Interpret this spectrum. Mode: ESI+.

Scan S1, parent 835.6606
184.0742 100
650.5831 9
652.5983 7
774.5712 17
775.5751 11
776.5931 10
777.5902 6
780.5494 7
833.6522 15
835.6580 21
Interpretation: Tentative composition C47H93N2NaO6P+. tR 528 s.

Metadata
Organism or sample type: Homo sapiens
Instrument: maXis
Clinical group: inflammatory bowel disease
Material: blood serum
Title: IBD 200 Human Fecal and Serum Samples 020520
Tags: human, fecal, IBD
